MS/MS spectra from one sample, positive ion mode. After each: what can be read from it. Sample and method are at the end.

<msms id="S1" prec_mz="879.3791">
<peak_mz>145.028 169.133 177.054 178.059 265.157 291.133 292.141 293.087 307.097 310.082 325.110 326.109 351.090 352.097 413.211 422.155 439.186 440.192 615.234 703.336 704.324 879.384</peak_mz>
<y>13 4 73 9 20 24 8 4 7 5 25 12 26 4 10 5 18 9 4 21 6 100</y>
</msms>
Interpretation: Likely formula C48H54N4O12 ([M+H]+, ion C48H55N4O12+). RT 4.6 min.
Peaks:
145.028: C9H5O2+
169.133: C9H17N2O+
177.054: C10H9O3+
265.157: C17H19N3+•
291.133: C15H19N2O4+
292.141: C15H20N2O4+•
310.082: C16H12N3O4+
326.109: C11H20NO10+
439.186: C24H27N2O6+
615.234: C34H35N2O9+
879.384: C48H55N4O12+ precursor

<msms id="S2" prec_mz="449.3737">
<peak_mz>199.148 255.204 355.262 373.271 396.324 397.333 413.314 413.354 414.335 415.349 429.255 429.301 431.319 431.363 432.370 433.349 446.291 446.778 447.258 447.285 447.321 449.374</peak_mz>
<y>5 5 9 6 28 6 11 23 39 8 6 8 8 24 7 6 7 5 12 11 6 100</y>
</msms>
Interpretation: Ion formula C27H49N2O3+; adduct and structure open. RT 4.8 min.

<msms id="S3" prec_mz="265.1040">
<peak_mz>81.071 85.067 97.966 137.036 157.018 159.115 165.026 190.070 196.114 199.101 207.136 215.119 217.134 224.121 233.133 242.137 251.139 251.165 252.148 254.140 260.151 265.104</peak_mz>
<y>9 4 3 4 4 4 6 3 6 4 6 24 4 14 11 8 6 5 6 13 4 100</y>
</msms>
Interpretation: By mass alone: 81.071 C6H9+. RT 5.0 min.

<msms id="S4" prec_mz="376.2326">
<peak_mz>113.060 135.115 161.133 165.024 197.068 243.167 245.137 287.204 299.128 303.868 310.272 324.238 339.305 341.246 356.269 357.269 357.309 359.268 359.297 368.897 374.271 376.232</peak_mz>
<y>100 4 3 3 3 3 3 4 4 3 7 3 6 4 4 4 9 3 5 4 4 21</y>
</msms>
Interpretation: Ion formula probably C18H34NO7+. RT 5.1 min.
Peaks:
113.060: C6H9O2+
376.232: C18H34NO7+ precursor

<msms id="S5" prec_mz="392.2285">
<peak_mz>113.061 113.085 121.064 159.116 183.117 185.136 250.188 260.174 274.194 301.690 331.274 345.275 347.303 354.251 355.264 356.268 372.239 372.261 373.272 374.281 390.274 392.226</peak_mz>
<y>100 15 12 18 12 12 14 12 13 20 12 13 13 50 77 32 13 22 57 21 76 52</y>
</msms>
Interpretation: By mass alone: 159.116 C12H15+. RT 5.2 min.

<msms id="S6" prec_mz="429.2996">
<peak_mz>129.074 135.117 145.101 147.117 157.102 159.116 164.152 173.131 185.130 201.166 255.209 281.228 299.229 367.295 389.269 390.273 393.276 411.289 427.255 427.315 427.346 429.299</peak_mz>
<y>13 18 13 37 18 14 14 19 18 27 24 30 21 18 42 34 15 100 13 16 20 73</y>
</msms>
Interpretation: Ion formula C27H41O4+; adduct and structure open. RT 5.2 min.

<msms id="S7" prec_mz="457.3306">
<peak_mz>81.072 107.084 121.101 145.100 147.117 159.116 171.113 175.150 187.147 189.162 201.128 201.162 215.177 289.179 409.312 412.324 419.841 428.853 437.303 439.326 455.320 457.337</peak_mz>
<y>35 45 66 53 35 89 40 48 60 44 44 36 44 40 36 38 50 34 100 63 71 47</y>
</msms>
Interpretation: Ion formula C29H45O4+; adduct and structure open. RT 5.2 min.

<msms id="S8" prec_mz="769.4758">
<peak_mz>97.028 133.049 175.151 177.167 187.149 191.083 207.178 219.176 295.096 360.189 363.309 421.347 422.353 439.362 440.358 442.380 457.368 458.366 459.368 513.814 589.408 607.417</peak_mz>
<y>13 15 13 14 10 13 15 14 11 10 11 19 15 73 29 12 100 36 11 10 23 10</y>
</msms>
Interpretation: Ion formula probably C41H69O13+. This scan alone may not settle the call. RT 5.2 min.

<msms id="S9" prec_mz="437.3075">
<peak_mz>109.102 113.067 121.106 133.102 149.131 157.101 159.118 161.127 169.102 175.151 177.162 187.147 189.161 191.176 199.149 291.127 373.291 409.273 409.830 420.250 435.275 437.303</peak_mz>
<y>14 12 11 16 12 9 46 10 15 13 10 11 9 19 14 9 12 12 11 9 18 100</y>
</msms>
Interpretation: Mass differences fit CH2O2 + H2O to 373.291. By mass alone: 169.102 C13H13+, 157.101 C12H13+, 133.102 C10H13+, 109.102 C8H13+. RT 5.2 min.

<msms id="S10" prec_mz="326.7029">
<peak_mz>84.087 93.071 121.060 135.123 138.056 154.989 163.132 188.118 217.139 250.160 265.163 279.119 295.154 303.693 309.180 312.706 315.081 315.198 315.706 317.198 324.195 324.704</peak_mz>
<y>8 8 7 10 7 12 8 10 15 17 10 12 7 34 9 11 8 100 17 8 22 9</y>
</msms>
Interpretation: Unassigned. RT 5.5 min.

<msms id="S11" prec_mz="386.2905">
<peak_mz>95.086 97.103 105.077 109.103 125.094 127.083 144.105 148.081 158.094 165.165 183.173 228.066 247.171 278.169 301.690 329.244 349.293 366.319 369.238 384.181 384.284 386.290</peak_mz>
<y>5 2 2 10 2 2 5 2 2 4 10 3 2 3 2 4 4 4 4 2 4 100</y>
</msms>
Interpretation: Ion formula probably C21H40NO5+. RT 5.5 min.

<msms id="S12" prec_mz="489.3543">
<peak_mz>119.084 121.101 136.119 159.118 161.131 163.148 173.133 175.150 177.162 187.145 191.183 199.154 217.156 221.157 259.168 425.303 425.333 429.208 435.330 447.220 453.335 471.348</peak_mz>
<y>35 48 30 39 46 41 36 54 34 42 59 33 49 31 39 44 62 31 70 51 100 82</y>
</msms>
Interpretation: Ion formula C30H49O5+; adduct and structure open. This scan alone may not settle the call. RT 5.6 min.

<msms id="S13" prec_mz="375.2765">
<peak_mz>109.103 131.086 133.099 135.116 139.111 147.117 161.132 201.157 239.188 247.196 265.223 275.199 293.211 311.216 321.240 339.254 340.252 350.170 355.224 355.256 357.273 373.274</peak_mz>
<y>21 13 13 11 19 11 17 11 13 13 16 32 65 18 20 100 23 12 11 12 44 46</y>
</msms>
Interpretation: Mass differences fit 2 H2O to 339.254. By mass alone: 161.132 C12H17+, 147.117 C11H15+, 135.116 C10H15+, 131.086 C10H11+. RT 5.7 min.

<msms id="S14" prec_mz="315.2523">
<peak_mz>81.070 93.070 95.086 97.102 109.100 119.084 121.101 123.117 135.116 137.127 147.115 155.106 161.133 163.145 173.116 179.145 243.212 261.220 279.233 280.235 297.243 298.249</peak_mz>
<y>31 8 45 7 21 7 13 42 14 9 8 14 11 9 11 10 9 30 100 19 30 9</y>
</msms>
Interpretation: Ion formula C18H35O4+; adduct and structure open. RT 5.8 min.
Peaks:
81.070: C6H9+
93.070: C7H9+
95.086: C7H11+
97.102: C7H13+
109.100: C8H13+
121.101: C9H13+ (C9H22O4 lost)
123.117: C9H15+ (C9H20O4 lost)
135.116: C10H15+ (C8H20O4 lost)
155.106: C9H15O2+ (C9H20O2 lost)
161.133: C12H17+ (C6H18O4 lost)
243.212: C18H27+ (H8O4 lost)
261.220: C18H29O+ (3 H2O lost)
297.243: C18H33O3+ (H2O lost)

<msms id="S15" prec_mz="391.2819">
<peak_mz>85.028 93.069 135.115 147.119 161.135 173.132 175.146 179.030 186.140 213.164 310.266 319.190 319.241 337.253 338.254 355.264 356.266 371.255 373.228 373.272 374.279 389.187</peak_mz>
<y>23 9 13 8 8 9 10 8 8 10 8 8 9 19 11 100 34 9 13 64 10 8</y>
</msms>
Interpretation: Ion formula C24H39O4+; adduct and structure open. This scan alone may not settle the call. RT 5.9 min.
Peaks:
85.028: C4H5O2+
93.069: C7H9+
173.132: C13H17+
213.164: C16H21+ (C8H18O4 lost)
319.190: C19H27O4+ (C5H12 lost)
319.241: C24H31+ (H8O4 lost)
337.253: C24H33O+ (3 H2O lost)
355.264: C24H35O2+ (2 H2O lost)
373.272: C24H37O3+ (H2O lost)

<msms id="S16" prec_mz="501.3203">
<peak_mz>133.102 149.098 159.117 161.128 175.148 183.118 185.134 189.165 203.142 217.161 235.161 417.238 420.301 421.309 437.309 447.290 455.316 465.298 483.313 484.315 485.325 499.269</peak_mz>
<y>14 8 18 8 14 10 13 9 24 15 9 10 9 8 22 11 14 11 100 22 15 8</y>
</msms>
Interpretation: Ion formula C30H45O6+; adduct and structure open. RT 5.9 min.

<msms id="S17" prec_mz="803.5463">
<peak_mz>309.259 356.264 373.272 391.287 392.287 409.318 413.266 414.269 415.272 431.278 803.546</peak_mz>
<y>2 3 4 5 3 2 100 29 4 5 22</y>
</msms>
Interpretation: Ion formula C48H76NaO8+; adduct and structure open. This scan alone may not settle the call. RT 6.0 min.

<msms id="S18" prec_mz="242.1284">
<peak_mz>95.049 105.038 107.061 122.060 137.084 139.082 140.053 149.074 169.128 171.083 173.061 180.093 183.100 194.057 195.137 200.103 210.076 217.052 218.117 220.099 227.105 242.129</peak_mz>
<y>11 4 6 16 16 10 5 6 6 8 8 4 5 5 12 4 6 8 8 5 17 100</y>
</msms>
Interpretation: Ion formula probably C14H16N3O+. RT 6.1 min.

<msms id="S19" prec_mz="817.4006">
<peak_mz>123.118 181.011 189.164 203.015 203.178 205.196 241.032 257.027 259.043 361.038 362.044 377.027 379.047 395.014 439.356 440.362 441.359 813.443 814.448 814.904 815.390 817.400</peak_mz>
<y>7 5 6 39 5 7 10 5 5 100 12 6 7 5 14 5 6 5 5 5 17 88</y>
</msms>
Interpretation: Tentatively Betavulgaroside IV, CC1(C)CCC2(C(=O)O)CCC3(C)C(=CCC4C5(C)CCC(OC6OC(C(=O)O)C(O)C(OC(OCC(=O)O)C(O)C(=O)O)C6O)C(C)(C)C5CCC43C)C2C1 or a related isomer (C41H62O15, [M+Na]+). RT 6.6 min.
Possible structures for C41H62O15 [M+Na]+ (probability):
0.53 Betavulgaroside IV, CC1(C)CCC2(C(=O)O)CCC3(C)C(=CCC4C5(C)CCC(OC6OC(C(=O)O)C(O)C(OC(OCC(=O)O)C(O)C(=O)O)C6O)C(C)(C)C5CCC43C)C2C1
0.47 not listed
Peaks:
181.011: C6H6NaO5+
189.164: C14H21+
203.178: C15H23+
241.032: C8H10NaO7+
257.027: C8H10NaO8+
259.043: C8H12NaO8+
379.047: C11H16NaO13+
441.359: C26H49O5+
817.400: C41H62NaO15+ precursor

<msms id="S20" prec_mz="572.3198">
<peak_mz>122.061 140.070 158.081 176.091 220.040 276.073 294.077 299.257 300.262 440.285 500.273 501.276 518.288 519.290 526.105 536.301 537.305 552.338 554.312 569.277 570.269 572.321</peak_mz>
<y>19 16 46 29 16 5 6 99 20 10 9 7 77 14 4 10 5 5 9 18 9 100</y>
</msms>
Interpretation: Mass differences fit 3 H2O to 518.288. By mass alone: 158.081 C7H12NO3+. RT 6.6 min.

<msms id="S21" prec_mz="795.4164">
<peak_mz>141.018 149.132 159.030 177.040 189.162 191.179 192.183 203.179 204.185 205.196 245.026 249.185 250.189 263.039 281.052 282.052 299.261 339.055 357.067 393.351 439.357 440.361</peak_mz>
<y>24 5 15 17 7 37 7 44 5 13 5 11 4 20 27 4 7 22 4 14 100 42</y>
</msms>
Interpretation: Tentatively Betavulgaroside IV, CC1(C)CCC2(C(=O)O)CCC3(C)C(=CCC4C5(C)CCC(OC6OC(C(=O)O)C(O)C(OC(OCC(=O)O)C(O)C(=O)O)C6O)C(C)(C)C5CCC43C)C2C1 or a related isomer (C41H62O15, [M+H]+). RT 6.6 min.
Possible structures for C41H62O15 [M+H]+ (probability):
0.68 Betavulgaroside IV, CC1(C)CCC2(C(=O)O)CCC3(C)C(=CCC4C5(C)CCC(OC6OC(C(=O)O)C(O)C(OC(OCC(=O)O)C(O)C(=O)O)C6O)C(C)(C)C5CCC43C)C2C1
0.32 not listed
Peaks:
141.018: C6H5O4+
149.132: C11H17+
177.040: C6H9O6+
191.179: C14H23+
203.179: C15H23+
249.185: C16H25O2+
263.039: C9H11O9+
339.055: C11H15O12+
357.067: C11H17O13+
393.351: C29H45+
439.357: C30H47O2+

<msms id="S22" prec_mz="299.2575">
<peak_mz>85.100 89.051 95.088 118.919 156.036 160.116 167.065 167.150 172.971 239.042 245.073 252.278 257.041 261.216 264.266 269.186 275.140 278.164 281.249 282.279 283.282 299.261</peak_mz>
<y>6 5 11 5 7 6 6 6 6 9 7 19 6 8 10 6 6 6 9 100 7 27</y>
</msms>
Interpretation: Ion formula probably C18H35O3+. Some main peaks are unassigned, so the spectrum may be mixed. RT 6.6 min.

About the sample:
Instrument: maXis
Run type: pooled QC
Data set: CalTech murine model autism study
MassIVE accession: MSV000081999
